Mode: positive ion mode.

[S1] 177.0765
DOMINANT (over 50%): 177.0762 [C8H9N4O+ precursor] / 108.0551 [C5H6N3+ (C3H3NO lost)] / 81.0443 [C4H5N2+ (C4H4N2O lost)]
INTERMEDIATE (10 to 50%): 62.0570 / 94.1228 / 69.0538 / 77.0296 / 51.0619
Which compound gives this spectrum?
Best ion formula, uncertain: C8H9N4O+. Elutes at 3.5 min. Energy setting: 35.

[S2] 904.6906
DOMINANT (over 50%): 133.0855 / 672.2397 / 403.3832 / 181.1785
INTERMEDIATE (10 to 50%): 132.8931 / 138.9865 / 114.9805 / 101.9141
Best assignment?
Best ion formula, uncertain: C46H98NO15+. This scan alone may not settle the call. Much of the strong signal is not assigned to this ion. Elutes at 3.5 min. Energy setting: 35.

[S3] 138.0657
DOMINANT (over 50%): 68.0491 [C4H6N+ (C2H2N2O lost)] / 110.0708 [C5H8N3+ (CO lost)]
INTERMEDIATE (10 to 50%): 56.0128 [C2H2NO+ (C4H6N2 lost)] / 126.1289 / 73.9688
What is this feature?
C6H8N3O+; most likely C6H7N3O as [M+H]+. No structure assigned. The spectrum may be mixed. Elutes at 3.6 min. Energy setting: 35.
Structure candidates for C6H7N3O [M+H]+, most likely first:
  0.07 1,3,4,5-tetrahydroimidazo[4,5-b]pyridin-2-one, O=c1[nH]c2c([nH]1)NCC=C2
  0.04 4-(1H-1,2,4-triazol-5-yl)but-3-enal, O=CCC=Cc1ncn[nH]1
  0.04 1,3,5,6-tetrahydroimidazo[4,5-b]pyridin-2-one, O=c1[nH]c2c([nH]1)=NCCC=2
  0.85 something else

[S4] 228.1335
DOMINANT (over 50%): 72.0805 [C4H10N+ (C6H8N2O3 lost)] / 70.0648 [C4H8N+ (C6H10N2O3 lost)] / 115.0859 [C5H11N2O+ (C5H7NO2 lost)] / 78.9986
INTERMEDIATE (10 to 50%): 195.1954
Which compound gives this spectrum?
Best ion formula, uncertain: C10H18N3O3+. Elutes at 3.6 min. Energy setting: 35.

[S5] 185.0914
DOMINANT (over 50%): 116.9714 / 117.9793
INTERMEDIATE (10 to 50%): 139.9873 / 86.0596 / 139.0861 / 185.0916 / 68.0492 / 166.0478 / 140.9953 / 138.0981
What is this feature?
Best ion formula, uncertain: C8H13N2O3+. This scan alone may not settle the call. Much of the strong signal is not assigned to this ion. Elutes at 3.6 min. Energy setting: 35.

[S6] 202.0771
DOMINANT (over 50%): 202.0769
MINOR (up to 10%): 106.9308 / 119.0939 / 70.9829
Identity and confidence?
Likely inorganic or metal-containing ion. This scan alone may not settle the call. Elutes at 3.6 min. Energy setting: 35.

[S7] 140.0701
DOMINANT (over 50%): 81.0331 [C5H5O+ (C2H5NO lost)]
INTERMEDIATE (10 to 50%): 70.0647 [C4H8N+ (C3H2O2 lost)] / 83.0602 / 140.0702 [C7H10NO2+ precursor]
MINOR (up to 10%): 100.0621 / 77.0827 / 116.9710
Best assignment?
C7H10NO2+; most likely C7H9NO2 as [M+H]+. No structure assigned. The spectrum may be mixed. Elutes at 3.6 min. Energy setting: 35.
Structure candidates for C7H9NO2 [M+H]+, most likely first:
  0.31 N-(furan-2-ylmethyl)acetamide, CC(=O)NCc1ccco1
  0.69 something else

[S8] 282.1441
DOMINANT (over 50%): 70.0648 [C4H8N+]
MINOR (up to 10%): 134.0960 [C9H12N+ (C4H8N2O4 lost)] / 97.9989 / 155.8062 / 259.2869 / 229.1659 / 61.0472
Which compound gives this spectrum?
Best ion formula, uncertain: C13H20N3O4+. This scan alone may not settle the call. Elutes at 3.6 min. Energy setting: 35.

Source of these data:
Species: Homo sapiens
MS platform: Obitrap ID-X Tribrid
Study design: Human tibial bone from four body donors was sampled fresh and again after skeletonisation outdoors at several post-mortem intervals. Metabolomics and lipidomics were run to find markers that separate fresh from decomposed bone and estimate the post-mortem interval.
Sample metadata: method: HILIC, positive ESI, metabolomics; time: 834 days post-mortem; clinical group: deceased body donor; decomposition stage: Skeletonised; material: tibial bone
Study: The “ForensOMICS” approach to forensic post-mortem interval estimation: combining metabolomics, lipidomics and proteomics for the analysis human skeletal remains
